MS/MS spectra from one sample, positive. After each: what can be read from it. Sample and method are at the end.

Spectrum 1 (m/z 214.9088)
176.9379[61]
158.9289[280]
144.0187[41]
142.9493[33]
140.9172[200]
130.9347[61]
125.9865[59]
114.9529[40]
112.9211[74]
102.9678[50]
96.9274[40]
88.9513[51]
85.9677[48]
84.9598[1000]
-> Reads as inorganic or metal-containing ion. It comes off at 0.7 min.

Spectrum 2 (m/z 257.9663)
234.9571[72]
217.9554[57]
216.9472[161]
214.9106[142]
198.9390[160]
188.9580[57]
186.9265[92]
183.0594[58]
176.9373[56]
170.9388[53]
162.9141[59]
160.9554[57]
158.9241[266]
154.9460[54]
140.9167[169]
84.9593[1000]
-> Reads as inorganic or metal-containing ion. It comes off at 0.7 min.

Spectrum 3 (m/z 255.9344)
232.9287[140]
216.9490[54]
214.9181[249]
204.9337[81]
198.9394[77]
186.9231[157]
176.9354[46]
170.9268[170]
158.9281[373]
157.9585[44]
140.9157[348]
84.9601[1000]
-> Reads as inorganic or metal-containing ion. It comes off at 0.7 min.

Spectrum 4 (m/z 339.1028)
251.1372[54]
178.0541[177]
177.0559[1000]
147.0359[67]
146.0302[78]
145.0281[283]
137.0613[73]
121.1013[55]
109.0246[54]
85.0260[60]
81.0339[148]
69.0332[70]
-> Ion formula probably C16H19O8+. A better scan would help confirm this. It comes off at 5.5 min.
Peak assignments: 69.0332: C4H5O+; 81.0339: C5H5O+; 121.1013: C9H13+; 137.0613: C8H9O2+; 145.0281: C9H5O2+ (loss of C7H14O6); 177.0559: C10H9O3+ (loss of C6H10O5)

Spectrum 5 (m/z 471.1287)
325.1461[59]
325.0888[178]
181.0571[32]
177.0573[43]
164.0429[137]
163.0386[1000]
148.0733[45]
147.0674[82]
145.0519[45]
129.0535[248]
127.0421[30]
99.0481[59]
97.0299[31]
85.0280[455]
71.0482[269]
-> Reads as metal adduct ion. It comes off at 5.9 min.

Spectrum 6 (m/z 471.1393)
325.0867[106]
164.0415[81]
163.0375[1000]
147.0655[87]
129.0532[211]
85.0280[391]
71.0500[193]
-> Reads as metal adduct ion. It comes off at 5.9 min.

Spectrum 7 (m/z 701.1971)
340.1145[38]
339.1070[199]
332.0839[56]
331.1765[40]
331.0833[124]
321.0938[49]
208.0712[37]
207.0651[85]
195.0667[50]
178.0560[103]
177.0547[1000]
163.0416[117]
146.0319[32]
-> Ion formula probably C32H38NaO16+. This ion alone may not settle the call. It comes off at 8.3 min.
Peak assignments: 177.0547: C10H9O3+; 195.0667: C10H11O4+; 207.0651: C11H11O4+; 331.1765: C16H27O7+

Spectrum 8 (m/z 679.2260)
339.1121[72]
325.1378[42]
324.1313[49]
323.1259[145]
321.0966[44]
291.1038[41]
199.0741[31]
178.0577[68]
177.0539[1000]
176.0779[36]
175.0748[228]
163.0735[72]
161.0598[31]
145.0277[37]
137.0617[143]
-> Ion formula probably C32H39O16+. It comes off at 8.6 min.
Peak assignments: 163.0735: C10H11O2+; 175.0748: C11H11O2+; 177.0539: C10H9O3+; 321.0966: C16H17O7+; 323.1259: C20H19O4+

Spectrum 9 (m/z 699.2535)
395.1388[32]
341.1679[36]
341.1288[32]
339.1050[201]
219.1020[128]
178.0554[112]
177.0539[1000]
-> Ion formula probably C32H43O17+. It comes off at 8.9 min.
Peak assignments: 177.0539: C10H9O3+; 219.1020: C13H15O3+

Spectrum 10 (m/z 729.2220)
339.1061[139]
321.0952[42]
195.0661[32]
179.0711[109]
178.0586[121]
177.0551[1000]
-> Ion formula probably C32H41O19+. It comes off at 9.7 min.
Peak assignments: 177.0551: C10H9O3+; 179.0711: C10H11O3+; 321.0952: C16H17O7+; 339.1061: C16H19O8+

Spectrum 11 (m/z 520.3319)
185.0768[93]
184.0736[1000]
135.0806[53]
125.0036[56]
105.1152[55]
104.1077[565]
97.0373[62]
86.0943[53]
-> A weak lead: LPC 18:2, C26H50NO7P, [M+H]+. It comes off at 15.4 min.
Peak assignments: 104.1077: C5H14NO+; 135.0806: C9H11O+

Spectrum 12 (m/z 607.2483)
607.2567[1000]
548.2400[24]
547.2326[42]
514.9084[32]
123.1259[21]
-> Ion formula probably C32H40NaO10+. It comes off at 19.2 min.

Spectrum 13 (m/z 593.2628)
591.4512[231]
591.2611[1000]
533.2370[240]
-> Ion formula probably C31H37N4O8+. A better scan would help confirm this. It comes off at 21.0 min.

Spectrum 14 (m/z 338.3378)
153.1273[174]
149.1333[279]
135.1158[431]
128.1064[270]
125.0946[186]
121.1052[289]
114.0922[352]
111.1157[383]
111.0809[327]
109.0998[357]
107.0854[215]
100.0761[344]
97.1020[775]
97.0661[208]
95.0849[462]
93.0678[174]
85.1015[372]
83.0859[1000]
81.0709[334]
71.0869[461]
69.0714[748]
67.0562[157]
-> Ion formula probably C22H44NO+. It comes off at 23.8 min.
Peak assignments: 69.0714: C5H9+; 71.0869: C5H11+; 81.0709: C6H9+; 83.0859: C6H11+; 85.1015: C6H13+; 95.0849: C7H11+; 97.0661: C6H9O+; 97.1020: C7H13+; 100.0761: C5H10NO+; 107.0854: C8H11+; 109.0998: C8H13+; 111.0809: C7H11O+; 111.1157: C8H15+; 114.0922: C6H12NO+; 125.0946: C8H13O+; 128.1064: C7H14NO+; 135.1158: C10H15+; 149.1333: C11H17+ (loss of C11H27NO); 153.1273: C10H17O+ (loss of C12H27N)

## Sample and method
Source: Eremophila praecox
MS platform: micrOTOF-Q II
Setting: eremean
Phylogenetic clade: h3
Material: leaf extract
Study: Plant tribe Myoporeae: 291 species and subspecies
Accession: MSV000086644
